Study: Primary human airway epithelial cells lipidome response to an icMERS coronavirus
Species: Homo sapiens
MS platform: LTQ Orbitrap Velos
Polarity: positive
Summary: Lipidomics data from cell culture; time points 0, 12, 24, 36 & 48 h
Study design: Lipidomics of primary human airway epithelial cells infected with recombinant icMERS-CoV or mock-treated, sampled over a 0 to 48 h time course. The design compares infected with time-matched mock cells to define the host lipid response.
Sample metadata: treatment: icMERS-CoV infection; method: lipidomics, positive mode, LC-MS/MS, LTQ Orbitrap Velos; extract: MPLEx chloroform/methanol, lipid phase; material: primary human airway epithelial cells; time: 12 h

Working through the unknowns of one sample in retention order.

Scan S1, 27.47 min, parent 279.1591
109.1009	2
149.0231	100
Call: Ion C16H23O4+, likely [M+H]+ of C16H22O4; structure open. Likely class: Benzene and substituted derivatives.
Possible structures for C16H22O4 [M+H]+ (probability): Dibutyl phthalate, CCCCOC(=O)c1ccccc1C(=O)OCCCC (30%); Diisobutyl phthalate, CC(C)COC(=O)c1ccccc1C(=O)OCC(C)C (7%); MEHP, CCCCC(CC)COC(=O)c1ccccc1C(=O)O (5%); not listed (58%)
Peak formulas, by exact mass: 149.0231: C8H5O3+ (loss of C8H18O)

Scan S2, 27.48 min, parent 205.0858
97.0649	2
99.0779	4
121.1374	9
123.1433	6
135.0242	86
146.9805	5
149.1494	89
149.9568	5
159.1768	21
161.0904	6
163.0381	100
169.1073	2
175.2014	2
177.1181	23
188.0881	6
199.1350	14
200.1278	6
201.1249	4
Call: Best ion formula, uncertain: C12H13O3+.

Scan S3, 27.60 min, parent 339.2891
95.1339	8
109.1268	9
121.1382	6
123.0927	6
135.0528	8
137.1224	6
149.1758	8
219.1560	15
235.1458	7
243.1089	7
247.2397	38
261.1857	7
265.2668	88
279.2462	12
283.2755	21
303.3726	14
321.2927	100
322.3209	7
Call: Composition C21H39O3+; not identified further. A better scan would help confirm this. Some main peaks are unassigned, so the spectrum may be mixed.

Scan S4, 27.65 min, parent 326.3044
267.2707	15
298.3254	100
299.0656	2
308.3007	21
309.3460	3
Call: Best ion formula, uncertain: C20H40NO2+. Some main peaks are unassigned, so the spectrum may be mixed.

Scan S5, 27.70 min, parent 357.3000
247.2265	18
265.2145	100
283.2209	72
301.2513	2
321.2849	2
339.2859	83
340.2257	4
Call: Composition C21H41O4+; not identified further. A better scan would help confirm this. Some main peaks are unassigned, so the spectrum may be mixed.

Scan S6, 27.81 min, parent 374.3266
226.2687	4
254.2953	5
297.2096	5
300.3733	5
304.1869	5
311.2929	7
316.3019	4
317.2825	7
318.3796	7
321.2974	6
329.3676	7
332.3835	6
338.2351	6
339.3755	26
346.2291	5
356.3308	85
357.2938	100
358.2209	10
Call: Best ion formula, uncertain: C21H44NO4+. A better scan would help confirm this. Some main peaks are unassigned, so the spectrum may be mixed.

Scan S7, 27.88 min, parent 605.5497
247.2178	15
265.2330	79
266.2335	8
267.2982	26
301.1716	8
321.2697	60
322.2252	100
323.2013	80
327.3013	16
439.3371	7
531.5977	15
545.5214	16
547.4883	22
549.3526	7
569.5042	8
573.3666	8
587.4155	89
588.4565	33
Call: Composition C39H73O4+; not identified further. A better scan would help confirm this.

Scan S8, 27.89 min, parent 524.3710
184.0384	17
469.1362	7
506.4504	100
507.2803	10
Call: Best ion formula, uncertain: C26H55NO7P+. Some main peaks are unassigned, so the spectrum may be mixed.

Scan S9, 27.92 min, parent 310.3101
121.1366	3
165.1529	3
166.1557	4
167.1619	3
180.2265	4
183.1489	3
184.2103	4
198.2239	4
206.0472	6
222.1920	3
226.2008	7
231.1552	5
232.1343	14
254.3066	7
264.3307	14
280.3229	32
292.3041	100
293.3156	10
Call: Best ion formula, uncertain: C20H40NO+. A better scan would help confirm this.

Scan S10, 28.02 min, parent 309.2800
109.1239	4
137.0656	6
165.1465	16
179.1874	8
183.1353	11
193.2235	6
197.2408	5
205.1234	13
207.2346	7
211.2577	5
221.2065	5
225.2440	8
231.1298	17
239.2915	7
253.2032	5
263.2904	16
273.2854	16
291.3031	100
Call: Composition C20H37O2+; not identified further. A better scan would help confirm this. Some main peaks are unassigned, so the spectrum may be mixed.

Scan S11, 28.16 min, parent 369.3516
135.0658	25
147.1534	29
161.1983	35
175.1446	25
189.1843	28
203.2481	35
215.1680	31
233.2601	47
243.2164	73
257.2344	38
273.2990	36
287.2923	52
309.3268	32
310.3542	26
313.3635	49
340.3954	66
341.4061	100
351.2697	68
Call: Best ion formula, uncertain: C27H45+. A better scan would help confirm this. Some main peaks are unassigned, so the spectrum may be mixed.

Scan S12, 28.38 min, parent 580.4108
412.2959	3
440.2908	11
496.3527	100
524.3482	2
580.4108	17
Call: Best ion formula, uncertain: C35H54N3O4+.
Peak formulas, by exact mass: 440.2908: C26H38N3O3+ (loss of C9H16O); 496.3527: C30H46N3O3+ (loss of C5H8O); 580.4108: C35H54N3O4+ (precursor)

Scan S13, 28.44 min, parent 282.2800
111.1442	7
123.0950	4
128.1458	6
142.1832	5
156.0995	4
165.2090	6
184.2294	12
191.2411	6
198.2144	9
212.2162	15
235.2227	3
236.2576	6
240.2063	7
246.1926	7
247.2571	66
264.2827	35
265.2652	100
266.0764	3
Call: Composition C18H36NO+; not identified further. A better scan would help confirm this. Some main peaks are unassigned, so the spectrum may be mixed.

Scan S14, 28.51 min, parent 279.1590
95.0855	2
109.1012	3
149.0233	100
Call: Ion C16H23O4+, likely [M+H]+ of C16H22O4; structure open. Likely class: Benzene and substituted derivatives.
Possible structures for C16H22O4 [M+H]+ (probability): Dibutyl phthalate, CCCCOC(=O)c1ccccc1C(=O)OCCCC (30%); Diisobutyl phthalate, CC(C)COC(=O)c1ccccc1C(=O)OCC(C)C (7%); MEHP, CCCCC(CC)COC(=O)c1ccccc1C(=O)O (5%); not listed (58%)
Peak formulas, by exact mass: 149.0233: C8H5O3+ (loss of C8H18O)

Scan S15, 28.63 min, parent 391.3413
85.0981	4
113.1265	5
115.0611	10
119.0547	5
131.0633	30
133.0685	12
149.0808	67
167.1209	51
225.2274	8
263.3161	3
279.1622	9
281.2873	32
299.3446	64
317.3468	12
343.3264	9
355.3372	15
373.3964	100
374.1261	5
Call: Composition C22H47O5+; not identified further. A better scan would help confirm this. Some main peaks are unassigned, so the spectrum may be mixed.

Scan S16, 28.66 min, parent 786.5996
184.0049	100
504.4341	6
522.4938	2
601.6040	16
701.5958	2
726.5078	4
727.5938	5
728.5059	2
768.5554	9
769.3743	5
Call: Best ion formula, uncertain: C44H85NO8P+. Some main peaks are unassigned, so the spectrum may be mixed.

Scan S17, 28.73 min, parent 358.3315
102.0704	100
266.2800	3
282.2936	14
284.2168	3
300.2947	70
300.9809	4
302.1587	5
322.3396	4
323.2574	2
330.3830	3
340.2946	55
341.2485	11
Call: Composition C21H44NO3+; not identified further. A better scan would help confirm this. Some main peaks are unassigned, so the spectrum may be mixed.

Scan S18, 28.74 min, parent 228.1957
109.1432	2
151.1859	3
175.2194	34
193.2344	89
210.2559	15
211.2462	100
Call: Composition C13H26NO2+; not identified further. A better scan would help confirm this. Some main peaks are unassigned, so the spectrum may be mixed.

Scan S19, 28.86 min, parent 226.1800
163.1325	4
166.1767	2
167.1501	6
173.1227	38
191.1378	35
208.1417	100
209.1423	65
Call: Composition C13H24NO2+; not identified further. A better scan would help confirm this. Some main peaks are unassigned, so the spectrum may be mixed.

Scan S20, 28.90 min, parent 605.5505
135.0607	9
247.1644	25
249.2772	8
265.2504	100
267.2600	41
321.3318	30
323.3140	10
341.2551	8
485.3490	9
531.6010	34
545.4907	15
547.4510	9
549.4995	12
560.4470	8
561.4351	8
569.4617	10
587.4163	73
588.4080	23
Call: Best ion formula, uncertain: C39H73O4+.

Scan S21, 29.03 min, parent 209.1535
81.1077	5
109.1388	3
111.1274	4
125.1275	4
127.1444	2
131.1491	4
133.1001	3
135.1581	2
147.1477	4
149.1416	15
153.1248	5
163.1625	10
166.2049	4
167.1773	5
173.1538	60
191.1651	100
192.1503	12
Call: Composition C13H21O2+; not identified further. A better scan would help confirm this. Some main peaks are unassigned, so the spectrum may be mixed.

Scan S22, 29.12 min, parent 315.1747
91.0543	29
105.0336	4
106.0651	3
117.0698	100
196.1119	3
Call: Best ion formula, uncertain: C23H23O+.
Peak formulas, by exact mass: 91.0543: C7H7+; 117.0698: C9H9+ (loss of C14H14O)

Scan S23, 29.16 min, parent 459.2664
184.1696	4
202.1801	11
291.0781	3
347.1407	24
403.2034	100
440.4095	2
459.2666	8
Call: Best ion formula, uncertain: C27H40O4P+.
Peak formulas, by exact mass: 347.1407: C19H24O4P+ (loss of C8H16); 403.2034: C23H32O4P+ (loss of C4H8); 459.2666: C27H40O4P+ (precursor)

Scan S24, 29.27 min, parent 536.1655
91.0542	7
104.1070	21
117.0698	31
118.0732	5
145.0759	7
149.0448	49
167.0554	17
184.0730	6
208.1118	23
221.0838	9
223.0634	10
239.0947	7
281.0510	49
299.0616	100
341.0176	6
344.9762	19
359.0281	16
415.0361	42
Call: Small ions: 145.0759 C9H9N2+, 117.0698 C9H9+, 104.1070 C5H14NO+, 91.0542 C7H7+. Possible markers: 104.1070 (choline).

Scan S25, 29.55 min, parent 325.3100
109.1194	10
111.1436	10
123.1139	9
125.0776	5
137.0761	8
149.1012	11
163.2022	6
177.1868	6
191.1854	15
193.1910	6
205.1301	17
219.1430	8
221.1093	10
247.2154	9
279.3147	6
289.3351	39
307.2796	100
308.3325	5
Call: Composition C21H41O2+; not identified further. A better scan would help confirm this. Some main peaks are unassigned, so the spectrum may be mixed.
